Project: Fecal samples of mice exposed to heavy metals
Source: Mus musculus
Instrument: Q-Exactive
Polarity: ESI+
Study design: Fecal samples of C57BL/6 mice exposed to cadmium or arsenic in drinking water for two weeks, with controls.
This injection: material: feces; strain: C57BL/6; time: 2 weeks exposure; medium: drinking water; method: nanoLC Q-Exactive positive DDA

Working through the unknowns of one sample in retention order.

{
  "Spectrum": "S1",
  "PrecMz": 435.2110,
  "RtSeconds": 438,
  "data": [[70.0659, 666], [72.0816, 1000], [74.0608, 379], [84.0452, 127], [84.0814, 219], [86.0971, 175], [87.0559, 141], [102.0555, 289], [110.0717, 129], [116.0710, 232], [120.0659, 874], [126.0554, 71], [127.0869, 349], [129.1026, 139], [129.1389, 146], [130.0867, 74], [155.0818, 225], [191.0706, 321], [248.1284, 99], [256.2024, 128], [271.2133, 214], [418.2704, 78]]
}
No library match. Formula: undetermined. Fragments with one fitting formula: 129.1389 C7H17N2+, 120.0659 C4H10NO3+, 116.0710 C5H10NO2+, 102.0555 C4H8NO2+, 87.0559 C3H7N2O+, 86.0971 C5H12N+, 84.0814 C5H10N+, 84.0452 C4H6NO+, 74.0608 C3H8NO+, 72.0816 C4H10N+, 70.0659 C4H8N+.

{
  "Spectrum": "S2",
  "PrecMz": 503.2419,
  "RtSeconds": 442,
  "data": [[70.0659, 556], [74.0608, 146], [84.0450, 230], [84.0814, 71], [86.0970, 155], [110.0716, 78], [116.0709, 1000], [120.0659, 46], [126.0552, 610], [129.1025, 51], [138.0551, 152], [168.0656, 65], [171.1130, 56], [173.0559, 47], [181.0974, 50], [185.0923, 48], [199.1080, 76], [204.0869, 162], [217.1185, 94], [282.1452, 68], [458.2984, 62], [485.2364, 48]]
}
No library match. Formula: undetermined. Fragments with one fitting formula: 116.0709 C5H10NO2+, 86.0970 C5H12N+, 84.0814 C5H10N+, 84.0450 C4H6NO+, 74.0608 C3H8NO+, 70.0659 C4H8N+.

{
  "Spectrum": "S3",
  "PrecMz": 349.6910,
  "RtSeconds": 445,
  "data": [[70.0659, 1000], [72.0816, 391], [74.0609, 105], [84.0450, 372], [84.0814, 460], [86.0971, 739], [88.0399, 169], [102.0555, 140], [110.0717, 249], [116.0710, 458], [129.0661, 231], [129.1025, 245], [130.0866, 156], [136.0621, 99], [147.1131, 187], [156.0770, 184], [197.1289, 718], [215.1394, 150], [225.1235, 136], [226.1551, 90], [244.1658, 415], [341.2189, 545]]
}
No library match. Formula: undetermined. Fragments with one fitting formula: 147.1131 C6H15N2O2+, 129.0661 C5H9N2O2+, 116.0710 C5H10NO2+, 102.0555 C4H8NO2+, 88.0399 C3H6NO2+, 86.0971 C5H12N+, 84.0814 C5H10N+, 84.0450 C4H6NO+, 74.0609 C3H8NO+, 72.0816 C4H10N+, 70.0659 C4H8N+.

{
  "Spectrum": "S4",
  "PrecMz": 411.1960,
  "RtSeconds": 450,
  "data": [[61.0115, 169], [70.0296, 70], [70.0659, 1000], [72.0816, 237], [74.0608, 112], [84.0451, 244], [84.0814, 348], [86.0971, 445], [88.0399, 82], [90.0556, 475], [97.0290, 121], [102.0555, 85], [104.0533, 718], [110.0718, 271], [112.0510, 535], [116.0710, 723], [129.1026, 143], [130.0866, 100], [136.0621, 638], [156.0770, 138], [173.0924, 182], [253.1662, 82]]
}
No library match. Formula: undetermined. Fragments with one fitting formula: 173.0924 C7H13N2O3+, 156.0770 C6H10N3O2+, 116.0710 C5H10NO2+, 102.0555 C4H8NO2+, 97.0290 C5H5O2+, 90.0556 C3H8NO2+, 88.0399 C3H6NO2+, 86.0971 C5H12N+, 84.0814 C5H10N+, 84.0451 C4H6NO+, 74.0608 C3H8NO+, 72.0816 C4H10N+, 70.0659 C4H8N+, 70.0296 C3H4NO+.

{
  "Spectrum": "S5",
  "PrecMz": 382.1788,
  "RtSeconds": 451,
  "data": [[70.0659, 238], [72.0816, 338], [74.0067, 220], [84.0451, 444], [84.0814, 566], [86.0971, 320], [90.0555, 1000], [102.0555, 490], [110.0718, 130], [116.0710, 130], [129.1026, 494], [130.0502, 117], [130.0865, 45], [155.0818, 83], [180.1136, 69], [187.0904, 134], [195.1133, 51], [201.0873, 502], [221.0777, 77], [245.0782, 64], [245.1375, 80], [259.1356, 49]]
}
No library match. Formula: undetermined. Fragments with one fitting formula: 130.0502 C5H8NO3+, 116.0710 C5H10NO2+, 102.0555 C4H8NO2+, 90.0555 C3H8NO2+, 86.0971 C5H12N+, 84.0814 C5H10N+, 84.0451 C4H6NO+, 72.0816 C4H10N+, 70.0659 C4H8N+.

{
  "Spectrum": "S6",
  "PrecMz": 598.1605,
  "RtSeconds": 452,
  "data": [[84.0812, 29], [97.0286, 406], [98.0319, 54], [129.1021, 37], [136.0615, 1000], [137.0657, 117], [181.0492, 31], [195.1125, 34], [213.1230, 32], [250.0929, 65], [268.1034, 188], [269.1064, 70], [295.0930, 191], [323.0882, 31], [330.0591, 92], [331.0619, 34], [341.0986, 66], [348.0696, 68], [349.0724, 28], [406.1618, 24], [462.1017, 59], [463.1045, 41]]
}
Tentatively Nc1ncnc2c1ncn2C1OC(COP(=O)(O)OC2C(CO)OC(n3cnc4c(N)ncnc43)C2O)C(O)C1O or a related isomer (C20H25N10O10P, [M+H]+). Class: Purine nucleotides. What was isolated is the M+1 isotope of that ion. (p = 0.52)

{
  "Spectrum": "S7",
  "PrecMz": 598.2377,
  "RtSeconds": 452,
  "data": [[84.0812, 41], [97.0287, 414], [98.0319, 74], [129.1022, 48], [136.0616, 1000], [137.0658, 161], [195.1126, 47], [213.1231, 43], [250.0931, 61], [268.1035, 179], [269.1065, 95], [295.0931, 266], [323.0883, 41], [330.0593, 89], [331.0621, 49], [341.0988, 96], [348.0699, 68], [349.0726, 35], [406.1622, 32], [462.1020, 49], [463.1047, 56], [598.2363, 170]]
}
Likely formula C26H31N9O8 ([M+H]+, ion C26H32N9O8+). Class: Carboxylic acids and derivatives. A better scan would help confirm this. (p = 0.85).
Peak formulas, by exact mass: 84.0812 C5H10N+ | 97.0287 C5H5O2+ | 129.1022 C6H13N2O+ | 295.0931 C13H15N2O6+ | 330.0593 C12H8N7O5+ | 348.0699 C12H10N7O6+ | 598.2363 C26H32N9O8+ (precursor)

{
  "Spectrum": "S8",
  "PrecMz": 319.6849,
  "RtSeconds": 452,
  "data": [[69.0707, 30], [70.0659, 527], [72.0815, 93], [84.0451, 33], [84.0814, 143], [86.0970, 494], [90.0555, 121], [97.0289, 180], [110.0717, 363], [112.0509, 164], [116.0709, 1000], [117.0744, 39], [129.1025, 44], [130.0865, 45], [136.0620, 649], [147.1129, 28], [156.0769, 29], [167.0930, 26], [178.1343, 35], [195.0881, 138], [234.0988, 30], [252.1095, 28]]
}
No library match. Formula: undetermined. Fragments with one fitting formula: 116.0709 C5H10NO2+, 97.0289 C5H5O2+, 90.0555 C3H8NO2+, 86.0970 C5H12N+, 84.0814 C5H10N+, 72.0815 C4H10N+, 70.0659 C4H8N+.

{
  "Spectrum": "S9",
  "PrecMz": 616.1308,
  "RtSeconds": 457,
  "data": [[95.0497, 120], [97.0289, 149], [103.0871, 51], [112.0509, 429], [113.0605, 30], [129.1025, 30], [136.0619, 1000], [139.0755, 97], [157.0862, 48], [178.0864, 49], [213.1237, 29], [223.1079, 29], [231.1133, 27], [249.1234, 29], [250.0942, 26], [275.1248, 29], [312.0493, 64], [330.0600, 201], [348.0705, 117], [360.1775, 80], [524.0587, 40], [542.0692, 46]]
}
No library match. Formula: undetermined. Fragments with one fitting formula: 112.0509 C4H6N3O+, 103.0871 C4H11N2O+, 97.0289 C5H5O2+, 95.0497 C6H7O+.

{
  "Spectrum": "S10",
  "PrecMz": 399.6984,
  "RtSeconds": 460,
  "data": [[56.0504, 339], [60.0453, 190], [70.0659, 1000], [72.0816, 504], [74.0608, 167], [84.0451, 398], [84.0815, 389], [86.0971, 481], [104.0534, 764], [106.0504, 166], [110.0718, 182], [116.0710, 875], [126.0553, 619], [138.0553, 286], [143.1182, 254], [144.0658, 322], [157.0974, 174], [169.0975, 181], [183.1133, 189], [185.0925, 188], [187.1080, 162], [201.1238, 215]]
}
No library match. Formula: undetermined. Fragments with one fitting formula: 144.0658 C6H10NO3+, 116.0710 C5H10NO2+, 106.0504 C3H8NO3+, 86.0971 C5H12N+, 84.0815 C5H10N+, 84.0451 C4H6NO+, 74.0608 C3H8NO+, 72.0816 C4H10N+, 70.0659 C4H8N+, 60.0453 C2H6NO+, 56.0504 C3H6N+.

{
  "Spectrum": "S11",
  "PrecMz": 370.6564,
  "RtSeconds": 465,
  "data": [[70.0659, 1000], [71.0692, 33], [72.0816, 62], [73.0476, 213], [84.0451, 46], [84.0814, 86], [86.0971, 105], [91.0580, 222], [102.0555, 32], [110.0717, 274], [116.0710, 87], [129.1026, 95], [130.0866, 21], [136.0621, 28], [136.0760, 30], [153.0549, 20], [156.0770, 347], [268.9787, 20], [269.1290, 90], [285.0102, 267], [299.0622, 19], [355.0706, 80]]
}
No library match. Formula: undetermined. Fragments with one fitting formula: 156.0770 C6H10N3O2+, 116.0710 C5H10NO2+, 86.0971 C5H12N+, 84.0814 C5H10N+, 72.0816 C4H10N+, 70.0659 C4H8N+.

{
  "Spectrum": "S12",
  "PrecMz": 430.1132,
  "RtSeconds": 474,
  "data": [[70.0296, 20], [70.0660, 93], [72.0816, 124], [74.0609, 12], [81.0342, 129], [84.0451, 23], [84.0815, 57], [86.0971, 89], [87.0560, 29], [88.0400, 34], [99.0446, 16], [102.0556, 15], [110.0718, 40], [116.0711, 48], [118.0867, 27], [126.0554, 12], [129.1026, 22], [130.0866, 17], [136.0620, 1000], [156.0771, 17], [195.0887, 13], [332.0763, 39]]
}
Ion formula probably C15H21N5O8P+. (p = 0.70).
Peak formulas, by exact mass: 70.0660 C4H8N+ | 72.0816 C4H10N+ | 81.0342 C5H5O+ | 84.0815 C5H10N+ | 86.0971 C5H12N+ | 116.0711 C5H10NO2+ | 136.0620 C5H6N5+

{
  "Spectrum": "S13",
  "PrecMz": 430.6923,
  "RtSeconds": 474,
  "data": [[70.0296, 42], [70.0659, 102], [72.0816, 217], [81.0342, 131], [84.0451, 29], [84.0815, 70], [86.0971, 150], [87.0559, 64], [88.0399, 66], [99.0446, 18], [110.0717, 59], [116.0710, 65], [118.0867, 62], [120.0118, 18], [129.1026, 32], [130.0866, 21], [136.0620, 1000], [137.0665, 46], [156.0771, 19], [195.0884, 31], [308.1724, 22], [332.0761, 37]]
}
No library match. Formula: undetermined. Fragments with one fitting formula: 118.0867 C5H12NO2+, 116.0710 C5H10NO2+, 88.0399 C3H6NO2+, 87.0559 C3H7N2O+, 86.0971 C5H12N+, 84.0815 C5H10N+, 81.0342 C5H5O+, 72.0816 C4H10N+, 70.0659 C4H8N+.

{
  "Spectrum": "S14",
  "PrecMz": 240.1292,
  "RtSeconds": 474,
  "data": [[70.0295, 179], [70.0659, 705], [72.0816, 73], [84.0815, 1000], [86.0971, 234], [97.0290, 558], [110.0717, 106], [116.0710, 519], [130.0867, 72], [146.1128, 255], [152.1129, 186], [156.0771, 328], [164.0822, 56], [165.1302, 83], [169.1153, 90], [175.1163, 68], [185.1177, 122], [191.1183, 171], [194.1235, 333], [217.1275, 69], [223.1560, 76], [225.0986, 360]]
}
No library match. Formula: undetermined. Precursor loses CH2O2 to 194.1235. Fragments with one fitting formula: 72.0816 C4H10N+.

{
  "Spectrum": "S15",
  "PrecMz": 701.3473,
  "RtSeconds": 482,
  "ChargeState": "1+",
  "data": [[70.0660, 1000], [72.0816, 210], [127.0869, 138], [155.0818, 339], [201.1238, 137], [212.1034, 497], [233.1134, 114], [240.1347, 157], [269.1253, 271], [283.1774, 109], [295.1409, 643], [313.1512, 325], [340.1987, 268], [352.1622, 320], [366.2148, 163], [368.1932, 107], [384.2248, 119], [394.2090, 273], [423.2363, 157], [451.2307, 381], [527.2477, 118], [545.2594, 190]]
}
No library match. Formula: undetermined. Fragments with one fitting formula: 72.0816 C4H10N+, 70.0660 C4H8N+.

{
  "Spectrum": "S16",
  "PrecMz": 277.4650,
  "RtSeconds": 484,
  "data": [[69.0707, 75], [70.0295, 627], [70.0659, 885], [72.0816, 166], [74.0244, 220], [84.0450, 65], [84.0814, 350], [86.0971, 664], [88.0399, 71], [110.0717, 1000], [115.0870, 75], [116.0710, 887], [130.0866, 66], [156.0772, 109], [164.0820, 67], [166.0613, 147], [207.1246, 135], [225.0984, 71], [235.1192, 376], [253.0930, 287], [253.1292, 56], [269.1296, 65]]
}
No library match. Formula: undetermined. Fragments with one fitting formula: 74.0244 C2H4NO2+, 72.0816 C4H10N+, 70.0659 C4H8N+, 70.0295 C3H4NO+, 69.0707 C5H9+.

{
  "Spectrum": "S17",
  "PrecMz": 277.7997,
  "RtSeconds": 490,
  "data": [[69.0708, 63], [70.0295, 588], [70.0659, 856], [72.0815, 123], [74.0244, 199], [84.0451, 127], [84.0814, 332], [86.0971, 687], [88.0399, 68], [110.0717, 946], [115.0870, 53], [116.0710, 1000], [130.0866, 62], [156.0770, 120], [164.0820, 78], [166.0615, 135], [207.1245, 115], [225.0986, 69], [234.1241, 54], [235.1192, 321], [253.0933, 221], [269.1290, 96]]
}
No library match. Formula: undetermined. Fragments with one fitting formula: 74.0244 C2H4NO2+, 72.0815 C4H10N+, 70.0659 C4H8N+, 70.0295 C3H4NO+, 69.0708 C5H9+.

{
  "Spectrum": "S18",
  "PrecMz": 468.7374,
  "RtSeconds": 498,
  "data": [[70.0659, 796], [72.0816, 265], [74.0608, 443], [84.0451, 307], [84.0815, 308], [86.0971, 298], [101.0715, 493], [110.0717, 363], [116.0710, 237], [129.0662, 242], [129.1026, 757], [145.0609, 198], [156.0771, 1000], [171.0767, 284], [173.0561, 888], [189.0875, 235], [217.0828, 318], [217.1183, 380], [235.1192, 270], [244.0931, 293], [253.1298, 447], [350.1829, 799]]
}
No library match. Formula: undetermined. Fragments with one fitting formula: 173.0561 C6H9N2O4+, 171.0767 C7H11N2O3+, 156.0771 C6H10N3O2+, 145.0609 C5H9N2O3+, 129.0662 C5H9N2O2+, 116.0710 C5H10NO2+, 101.0715 C4H9N2O+, 86.0971 C5H12N+, 84.0815 C5H10N+, 84.0451 C4H6NO+, 74.0608 C3H8NO+, 72.0816 C4H10N+, 70.0659 C4H8N+.

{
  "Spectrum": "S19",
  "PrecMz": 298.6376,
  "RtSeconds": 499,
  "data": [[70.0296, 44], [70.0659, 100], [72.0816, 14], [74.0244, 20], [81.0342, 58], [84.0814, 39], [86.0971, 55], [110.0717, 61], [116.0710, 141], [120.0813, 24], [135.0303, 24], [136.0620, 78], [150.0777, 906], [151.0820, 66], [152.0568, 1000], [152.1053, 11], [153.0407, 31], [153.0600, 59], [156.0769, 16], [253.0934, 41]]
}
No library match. Formula: undetermined. Fragments with one fitting formula: 86.0971 C5H12N+, 81.0342 C5H5O+, 70.0659 C4H8N+.

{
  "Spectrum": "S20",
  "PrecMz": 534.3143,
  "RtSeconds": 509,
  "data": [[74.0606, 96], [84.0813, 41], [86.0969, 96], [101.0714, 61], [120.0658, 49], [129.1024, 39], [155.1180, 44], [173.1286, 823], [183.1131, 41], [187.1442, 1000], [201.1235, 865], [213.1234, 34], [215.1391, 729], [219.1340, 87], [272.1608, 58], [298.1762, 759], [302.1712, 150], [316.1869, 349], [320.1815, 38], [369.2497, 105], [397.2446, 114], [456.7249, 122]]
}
Likely formula C23H43N5O9 ([M+H]+, ion C23H44N5O9+). (p = 0.87).
Peak formulas, by exact mass: 74.0606 C3H8NO+ | 84.0813 C5H10N+ | 86.0969 C5H12N+ | 101.0714 C4H9N2O+ | 120.0658 C4H10NO3+ | 155.1180 C8H15N2O+ | 173.1286 C8H17N2O2+ | 183.1131 C9H15N2O2+ | 187.1442 C9H19N2O2+ | 201.1235 C9H17N2O3+ | 215.1391 C10H19N2O3+ | 219.1340 C9H19N2O4+ | 272.1608 C12H22N3O4+ | 298.1762 C14H24N3O4+ | 302.1712 C13H24N3O5+ | 316.1869 C14H26N3O5+

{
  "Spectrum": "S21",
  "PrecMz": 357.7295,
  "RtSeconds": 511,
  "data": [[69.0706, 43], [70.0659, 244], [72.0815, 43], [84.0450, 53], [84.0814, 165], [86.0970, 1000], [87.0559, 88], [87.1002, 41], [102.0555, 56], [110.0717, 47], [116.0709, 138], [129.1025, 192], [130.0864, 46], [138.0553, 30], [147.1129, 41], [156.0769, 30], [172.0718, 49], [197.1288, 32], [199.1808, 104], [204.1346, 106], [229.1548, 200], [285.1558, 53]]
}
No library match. Formula: undetermined. Fragments with one fitting formula: 116.0709 C5H10NO2+, 102.0555 C4H8NO2+, 87.0559 C3H7N2O+, 86.0970 C5H12N+, 84.0814 C5H10N+, 84.0450 C4H6NO+, 70.0659 C4H8N+.

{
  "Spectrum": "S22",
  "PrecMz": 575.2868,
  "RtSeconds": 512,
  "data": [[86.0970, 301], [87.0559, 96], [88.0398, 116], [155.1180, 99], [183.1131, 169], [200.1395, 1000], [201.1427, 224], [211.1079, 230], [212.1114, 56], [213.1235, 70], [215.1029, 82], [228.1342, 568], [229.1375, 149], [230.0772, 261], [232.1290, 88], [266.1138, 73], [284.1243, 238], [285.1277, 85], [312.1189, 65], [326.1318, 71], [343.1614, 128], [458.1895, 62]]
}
Likely formula C23H39N7O10 ([M+H]+, ion C23H40N7O10+). What was isolated is the M+1 isotope of that ion. (p = 0.84)
